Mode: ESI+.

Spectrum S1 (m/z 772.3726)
mz: 116.073, int: 19
mz: 147.026, int: 15
mz: 182.060, int: 15 [C12H8NO+]
mz: 183.152, int: 24
mz: 201.119, int: 15
mz: 211.032, int: 17
mz: 211.145, int: 37 [C11H19N2O2+]
mz: 234.106, int: 19
mz: 245.081, int: 20
mz: 261.146, int: 20
mz: 262.869, int: 19
mz: 302.099, int: 27
mz: 307.087, int: 15
mz: 357.359, int: 18 [C20H45N4O+]
mz: 358.199, int: 100
mz: 359.198, int: 21
mz: 416.194, int: 16
mz: 466.231, int: 18
mz: 560.248, int: 16
mz: 582.945, int: 20
mz: 625.341, int: 23
mz: 772.369, int: 44 [C33H54N7O14+ (precursor)]
ID: C33H54N7O14+; most likely C33H53N7O14 as [M+H]+. No structure assigned. Likely class: Polypeptides. A better scan would help confirm this. (p = 0.87). Retention 3.2 min.

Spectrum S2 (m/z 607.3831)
mz: 131.081, int: 14 [C5H11N2O2+]
mz: 149.055, int: 13 [C4H9N2O4+]
mz: 155.085, int: 14 [C12H11+]
mz: 169.136, int: 16
mz: 181.101, int: 23 [C14H13+]
mz: 197.130, int: 38
mz: 213.123, int: 73 [C10H17N2O3+]
mz: 215.109, int: 13
mz: 223.070, int: 15 [C10H11N2O4+]
mz: 268.171, int: 13 [C18H22NO+]
mz: 268.195, int: 17
mz: 288.136, int: 14
mz: 290.991, int: 14
mz: 296.201, int: 100 [C20H26NO+]
mz: 297.202, int: 31
mz: 311.131, int: 14
mz: 312.189, int: 22 [C10H26N5O6+]
mz: 315.148, int: 12
mz: 361.014, int: 14
mz: 389.002, int: 15
mz: 396.272, int: 20
mz: 502.292, int: 17 [C27H40N3O6+]
ID: Ion formula probably C30H51N6O7+. (p = 0.57). Retention 3.3 min.
Candidates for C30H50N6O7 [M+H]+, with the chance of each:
  CC(C)C(NC(=O)C1CCCN1)C(=O)NC(C(=O)NC(C(=O)N1CCCC1C(=O)N1CCCC1C(=O)O)C(C)C)C(C)C: 0.20
  something else: 0.80

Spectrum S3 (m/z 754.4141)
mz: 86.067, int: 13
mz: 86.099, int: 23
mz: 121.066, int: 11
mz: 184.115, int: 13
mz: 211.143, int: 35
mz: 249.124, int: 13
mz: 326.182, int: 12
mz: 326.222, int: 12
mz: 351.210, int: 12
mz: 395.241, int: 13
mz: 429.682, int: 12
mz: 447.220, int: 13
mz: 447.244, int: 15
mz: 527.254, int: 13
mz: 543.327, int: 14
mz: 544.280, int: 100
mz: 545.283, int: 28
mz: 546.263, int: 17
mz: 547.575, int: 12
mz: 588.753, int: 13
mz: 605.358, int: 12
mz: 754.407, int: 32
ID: Fragments with one fitting formula: 121.066 C8H9O+. Retention 3.6 min.

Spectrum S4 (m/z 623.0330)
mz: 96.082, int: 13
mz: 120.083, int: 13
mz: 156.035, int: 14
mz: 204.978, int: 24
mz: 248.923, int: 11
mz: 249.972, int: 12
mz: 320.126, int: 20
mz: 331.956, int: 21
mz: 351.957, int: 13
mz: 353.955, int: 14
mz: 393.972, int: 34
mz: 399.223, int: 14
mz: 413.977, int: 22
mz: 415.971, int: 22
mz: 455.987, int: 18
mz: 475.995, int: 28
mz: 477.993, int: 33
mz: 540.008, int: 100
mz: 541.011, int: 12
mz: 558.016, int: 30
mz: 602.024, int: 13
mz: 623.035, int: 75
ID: Fragments with one fitting formula: 96.082 C6H10N+. Retention 3.9 min.

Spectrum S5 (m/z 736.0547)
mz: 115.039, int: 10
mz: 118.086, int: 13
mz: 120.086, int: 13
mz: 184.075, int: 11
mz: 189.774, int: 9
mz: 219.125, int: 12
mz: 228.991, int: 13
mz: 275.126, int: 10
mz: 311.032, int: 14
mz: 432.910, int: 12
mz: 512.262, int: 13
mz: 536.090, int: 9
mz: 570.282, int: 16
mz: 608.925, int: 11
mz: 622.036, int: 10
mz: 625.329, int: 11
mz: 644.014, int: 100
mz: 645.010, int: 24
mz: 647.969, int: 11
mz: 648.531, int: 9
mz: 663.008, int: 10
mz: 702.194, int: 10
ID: Fragments with one fitting formula: 118.086 C5H12NO2+, 115.039 C5H7O3+. Retention 4.3 min.

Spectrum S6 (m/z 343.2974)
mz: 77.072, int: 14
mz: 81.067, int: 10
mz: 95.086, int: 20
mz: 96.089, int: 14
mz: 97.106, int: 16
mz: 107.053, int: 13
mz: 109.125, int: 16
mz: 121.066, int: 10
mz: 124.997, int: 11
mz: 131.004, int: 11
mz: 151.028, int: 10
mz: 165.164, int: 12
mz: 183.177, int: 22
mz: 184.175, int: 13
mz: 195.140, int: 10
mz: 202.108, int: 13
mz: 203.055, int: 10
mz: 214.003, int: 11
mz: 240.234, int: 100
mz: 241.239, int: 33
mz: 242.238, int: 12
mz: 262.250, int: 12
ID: Ion formula probably C19H39N2O3+. Retention 5.4 min.

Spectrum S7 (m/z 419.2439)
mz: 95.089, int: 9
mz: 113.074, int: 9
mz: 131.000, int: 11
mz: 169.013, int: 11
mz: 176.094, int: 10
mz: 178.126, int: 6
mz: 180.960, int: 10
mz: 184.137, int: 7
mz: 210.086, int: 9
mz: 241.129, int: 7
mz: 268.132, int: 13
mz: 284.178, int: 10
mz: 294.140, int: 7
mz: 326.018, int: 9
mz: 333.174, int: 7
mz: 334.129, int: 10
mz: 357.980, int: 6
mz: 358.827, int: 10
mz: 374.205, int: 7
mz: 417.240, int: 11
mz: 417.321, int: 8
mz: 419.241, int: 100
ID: Ion formula probably C22H36NaO6+. Another ion of the same compound would help confirm this. Retention 5.8 min.

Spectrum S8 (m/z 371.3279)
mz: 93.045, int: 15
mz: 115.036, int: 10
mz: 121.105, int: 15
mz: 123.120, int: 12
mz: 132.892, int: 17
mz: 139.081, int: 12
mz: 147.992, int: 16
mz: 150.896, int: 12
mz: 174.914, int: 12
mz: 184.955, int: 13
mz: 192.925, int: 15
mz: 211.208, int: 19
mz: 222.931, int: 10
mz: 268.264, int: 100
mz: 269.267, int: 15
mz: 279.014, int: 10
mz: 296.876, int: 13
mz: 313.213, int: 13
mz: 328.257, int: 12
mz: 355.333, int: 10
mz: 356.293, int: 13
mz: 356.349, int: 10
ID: Ion formula probably C21H43N2O3+. Much of the strong signal is not assigned to this ion. Retention 6.1 min.

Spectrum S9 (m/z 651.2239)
mz: 59.057, int: 9
mz: 117.097, int: 12
mz: 149.136, int: 10
mz: 155.014, int: 9
mz: 217.102, int: 11 [C17H13+]
mz: 218.079, int: 7
mz: 225.190, int: 11
mz: 249.812, int: 8
mz: 282.148, int: 9
mz: 284.685, int: 10
mz: 306.179, int: 10
mz: 337.106, int: 100
mz: 337.231, int: 10
mz: 338.109, int: 24
mz: 339.129, int: 7
mz: 351.187, int: 8
mz: 374.139, int: 8
mz: 377.770, int: 9
mz: 437.194, int: 7
mz: 559.285, int: 7
mz: 564.350, int: 8
mz: 595.317, int: 8
ID: The ion is C36H36NaO10+. A better scan would help confirm this. (p = 0.94). Retention 6.4 min.

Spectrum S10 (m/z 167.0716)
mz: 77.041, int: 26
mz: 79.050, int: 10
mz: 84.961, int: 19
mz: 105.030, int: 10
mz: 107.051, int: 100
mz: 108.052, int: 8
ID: Ion formula probably C9H11O3+. A better scan would help confirm this. Much of the strong signal is not assigned to this ion. Retention 6.5 min.

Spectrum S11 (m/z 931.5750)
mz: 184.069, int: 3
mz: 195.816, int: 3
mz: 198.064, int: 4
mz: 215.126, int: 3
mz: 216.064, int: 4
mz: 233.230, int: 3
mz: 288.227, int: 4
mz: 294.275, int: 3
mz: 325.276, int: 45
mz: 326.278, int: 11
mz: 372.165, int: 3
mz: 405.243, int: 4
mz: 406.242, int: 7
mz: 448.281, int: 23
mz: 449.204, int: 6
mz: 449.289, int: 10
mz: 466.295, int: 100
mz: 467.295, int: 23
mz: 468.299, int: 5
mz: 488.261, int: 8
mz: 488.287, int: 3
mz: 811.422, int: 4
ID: Ion formula probably C44H89N2O14P2+. Likely class: Glycerophospholipids. (p = 0.81). Retention 6.6 min.

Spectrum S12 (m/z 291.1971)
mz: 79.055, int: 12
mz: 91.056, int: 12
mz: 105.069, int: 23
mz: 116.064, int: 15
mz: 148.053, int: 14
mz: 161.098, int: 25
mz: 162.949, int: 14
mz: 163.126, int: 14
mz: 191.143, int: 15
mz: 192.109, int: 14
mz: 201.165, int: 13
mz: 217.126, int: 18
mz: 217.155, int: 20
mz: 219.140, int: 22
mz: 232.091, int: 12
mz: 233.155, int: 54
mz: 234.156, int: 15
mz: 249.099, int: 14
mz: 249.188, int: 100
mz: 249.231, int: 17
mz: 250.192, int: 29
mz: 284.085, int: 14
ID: Ion formula probably C18H27O3+. A better scan would help confirm this. Much of the strong signal is not assigned to this ion. Retention 6.6 min.

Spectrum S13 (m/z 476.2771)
mz: 86.097, int: 11 [C5H12N+]
mz: 119.084, int: 12
mz: 120.974, int: 15
mz: 123.118, int: 12 [C9H15+]
mz: 145.996, int: 10 [C2H6NNaO3P+]
mz: 171.068, int: 11
mz: 184.080, int: 12
mz: 204.227, int: 14
mz: 252.928, int: 12
mz: 257.144, int: 13
mz: 313.274, int: 68 [C19H37O3+]
mz: 313.309, int: 10 [C20H41O2+]
mz: 314.302, int: 11
mz: 315.028, int: 12
mz: 336.195, int: 12 [C15H31NO5P+]
mz: 353.260, int: 10
mz: 361.233, int: 12
mz: 431.204, int: 12
mz: 433.233, int: 100 [C19H39NaO7P+ (C2H5N lost)]
mz: 434.238, int: 16
mz: 435.244, int: 18
mz: 476.275, int: 10 [C21H44NNaO7P+ (precursor)]
ID: Tentatively the lipid LPE 16:0 (C21H44NO7P, [M+Na]+). (p = 0.63). Retention 6.7 min.

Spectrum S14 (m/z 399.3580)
mz: 95.060, int: 8 [C5H7N2+]
mz: 105.069, int: 10 [C8H9+]
mz: 112.075, int: 8 [C6H10NO+]
mz: 141.164, int: 10 [C10H21+]
mz: 145.052, int: 8
mz: 147.120, int: 8
mz: 147.978, int: 9
mz: 153.126, int: 9 [C10H17O+]
mz: 154.945, int: 9
mz: 181.131, int: 9
mz: 187.157, int: 9
mz: 197.083, int: 9
mz: 232.191, int: 8 [C12H26NO3+]
mz: 236.163, int: 7
mz: 251.086, int: 7
mz: 267.934, int: 7
mz: 270.903, int: 7
mz: 296.297, int: 100 [C19H38NO+]
mz: 296.350, int: 9
mz: 297.300, int: 18
mz: 297.833, int: 8
mz: 298.295, int: 11
ID: Ion formula probably C23H47N2O3+. (p = 0.52). Retention 6.7 min.
Candidates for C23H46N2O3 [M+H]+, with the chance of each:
  pendecamaine, CCCCCCCCCCCCCCCC(=O)NCCC[N+](C)(C)CC(=O)[O-]: 0.50
  something else: 0.50

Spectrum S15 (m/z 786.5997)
mz: 76.097, int: 10
mz: 117.092, int: 9 [C6H13O2+]
mz: 122.088, int: 13
mz: 124.940, int: 8
mz: 159.822, int: 10
mz: 167.008, int: 12
mz: 184.076, int: 100 [C12H10NO+]
mz: 185.074, int: 14
mz: 192.057, int: 8
mz: 225.053, int: 8 [C7H14O6P+]
mz: 243.105, int: 10
mz: 277.175, int: 9
mz: 330.025, int: 8
mz: 377.171, int: 10 [C17H30O7P+]
mz: 460.234, int: 8
mz: 605.550, int: 14 [C39H73O4+]
mz: 606.579, int: 10
mz: 629.582, int: 8
mz: 647.054, int: 9
mz: 649.504, int: 8
mz: 782.363, int: 9
mz: 784.310, int: 9
ID: Ion formula probably C44H85NO8P+. Likely class: Glycerophospholipids. (p = 0.81). Retention 6.8 min.

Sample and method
Source given for the study: Homo sapiens
Instrument: maXis
Preparation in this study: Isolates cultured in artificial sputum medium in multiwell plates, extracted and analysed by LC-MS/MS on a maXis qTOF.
Medium: artificial sputum medium
Material: culture
Data set: CF Strains ASM Media
